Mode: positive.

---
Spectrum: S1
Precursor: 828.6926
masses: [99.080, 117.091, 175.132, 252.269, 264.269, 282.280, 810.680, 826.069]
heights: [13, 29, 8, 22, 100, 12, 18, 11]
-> A weak lead: HexCer 42:1;O3, C48H93NO9, [M+H]+. This scan alone may not settle the call. (p = 0.68). tR 22.4 min.
Peaks:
- m/z 99.080 C6H11O+
- m/z 117.091 C6H13O2+
- m/z 175.132 C9H19O3+
- m/z 252.269 C17H34N+
- m/z 264.269 C18H34N+
- m/z 282.280 C18H36NO+
- m/z 810.680 C48H92NO8+ (loss of H2O)

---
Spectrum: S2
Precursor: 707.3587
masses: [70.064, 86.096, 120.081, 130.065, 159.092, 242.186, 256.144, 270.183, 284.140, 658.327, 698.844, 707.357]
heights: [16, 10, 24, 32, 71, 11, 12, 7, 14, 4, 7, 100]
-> Low-mass fragments fit 86.096 C5H12N+, 70.064 C4H8N+. Possible markers: 70.064 (proline immonium). tR 11.1 min.

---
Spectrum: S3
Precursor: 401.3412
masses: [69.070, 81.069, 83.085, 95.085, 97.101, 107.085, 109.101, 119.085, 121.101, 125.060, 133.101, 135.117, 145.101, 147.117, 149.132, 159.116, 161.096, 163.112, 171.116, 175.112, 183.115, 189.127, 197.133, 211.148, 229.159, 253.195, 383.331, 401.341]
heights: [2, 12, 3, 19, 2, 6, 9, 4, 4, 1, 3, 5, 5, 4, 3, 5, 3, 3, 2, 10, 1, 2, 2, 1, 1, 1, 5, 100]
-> Tentatively 7-Oxocholesterol, CC(C)CCCC(C)C1CCC2C3C(=O)C=C4CC(O)CCC4(C)C3CCC12C (C27H44O2, [M+H]+). (p = 0.60). tR 17.0 min.
Ranked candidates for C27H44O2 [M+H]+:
- 7-Oxocholesterol, CC(C)CCCC(C)C1CCC2C3C(=O)C=C4CC(O)CCC4(C)C3CCC12C, p=0.60
- something else, p=0.40
Peaks:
- m/z 69.070 C5H9+
- m/z 81.069 C6H9+
- m/z 83.085 C6H11+
- m/z 95.085 C7H11+
- m/z 97.101 C7H13+
- m/z 107.085 C8H11+
- m/z 109.101 C8H13+
- m/z 119.085 C9H11+
- m/z 121.101 C9H13+
- m/z 125.060 C7H9O2+
- m/z 133.101 C10H13+
- m/z 135.117 C10H15+
- m/z 145.101 C11H13+
- m/z 147.117 C11H15+
- m/z 149.132 C11H17+
- m/z 159.116 C12H15+
- m/z 161.096 C11H13O+
- m/z 163.112 C11H15O+
- m/z 171.116 C13H15+
- m/z 175.112 C12H15O+
- m/z 183.115 C14H15+
- m/z 189.127 C13H17O+
- m/z 197.133 C15H17+
- m/z 211.148 C16H19+
- m/z 229.159 C16H21O+
- m/z 383.331 C27H43O+ (loss of H2O)
- m/z 401.341 C27H45O2+ (precursor)

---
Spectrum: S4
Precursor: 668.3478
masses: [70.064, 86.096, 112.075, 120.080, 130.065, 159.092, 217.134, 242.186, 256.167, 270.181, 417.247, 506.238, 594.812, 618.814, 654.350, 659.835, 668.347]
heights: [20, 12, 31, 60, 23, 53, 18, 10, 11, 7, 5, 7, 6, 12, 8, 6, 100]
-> Low-mass fragments fit 86.096 C5H12N+, 70.064 C4H8N+. Possible markers: 86.096 (leucine or isoleucine immonium), 70.064 (proline immonium). tR 12.3 min.

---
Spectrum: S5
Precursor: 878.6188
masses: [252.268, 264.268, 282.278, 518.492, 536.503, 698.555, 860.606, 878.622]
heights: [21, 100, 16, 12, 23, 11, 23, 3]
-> A weak lead: Hex2Cer 34:1;O3, C46H87NO14, [M+H]+. (p = 0.72). tR 17.8 min.
Peaks:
- m/z 252.268 C17H34N+
- m/z 264.268 C18H34N+
- m/z 282.278 C18H36NO+
- m/z 518.492 C34H64NO2+
- m/z 536.503 C34H66NO3+
- m/z 698.555 C40H76NO8+
- m/z 860.606 C46H86NO13+ (loss of H2O)
- m/z 878.622 C46H88NO14+ (precursor)

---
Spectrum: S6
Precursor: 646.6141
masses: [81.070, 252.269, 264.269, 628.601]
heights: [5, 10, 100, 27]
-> Probably Cer 42:3;O2, C42H79NO3, as [M+H]+. (p = 0.89). tR 22.0 min.
Peaks:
- m/z 81.070 C6H9+
- m/z 252.269 C17H34N+
- m/z 264.269 C18H34N+
- m/z 628.601 C42H78NO2+ (loss of H2O)

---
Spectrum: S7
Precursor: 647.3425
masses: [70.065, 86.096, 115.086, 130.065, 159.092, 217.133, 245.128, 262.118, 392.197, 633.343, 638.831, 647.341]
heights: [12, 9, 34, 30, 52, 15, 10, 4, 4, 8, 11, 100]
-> Low-mass fragments fit 115.086 C5H11N2O+, 86.096 C5H12N+, 70.065 C4H8N+. Possible markers: 86.096 (leucine or isoleucine immonium), 70.065 (proline immonium). tR 11.8 min.

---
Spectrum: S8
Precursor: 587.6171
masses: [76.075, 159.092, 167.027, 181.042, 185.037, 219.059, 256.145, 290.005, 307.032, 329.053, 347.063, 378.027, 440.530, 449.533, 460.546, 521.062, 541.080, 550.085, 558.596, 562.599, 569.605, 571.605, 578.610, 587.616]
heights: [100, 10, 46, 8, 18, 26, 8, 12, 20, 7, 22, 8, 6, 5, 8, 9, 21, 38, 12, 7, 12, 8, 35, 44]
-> Neutral losses: H2O to 569.605. Low-mass fragments fit 76.075 C3H10NO+. tR 9.4 min.

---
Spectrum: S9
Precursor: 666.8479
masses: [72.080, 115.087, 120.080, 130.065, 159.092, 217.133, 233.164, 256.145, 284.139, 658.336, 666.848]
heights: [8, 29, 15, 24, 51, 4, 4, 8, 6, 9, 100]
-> Low-mass fragments fit 115.087 C5H11N2O+, 72.080 C4H10N+. tR 11.2 min.

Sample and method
MS platform: impact II
Preparation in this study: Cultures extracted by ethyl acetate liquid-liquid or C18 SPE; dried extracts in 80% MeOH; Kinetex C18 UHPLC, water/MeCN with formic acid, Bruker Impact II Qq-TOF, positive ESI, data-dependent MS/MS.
Run type: medium control
Extract: ethyl acetate liquid-liquid
Medium: SCFM2
Dose: 30 uM
Time: 48 h
Title: Burkholderia trimethoprim SCFM2vsLB
Keywords: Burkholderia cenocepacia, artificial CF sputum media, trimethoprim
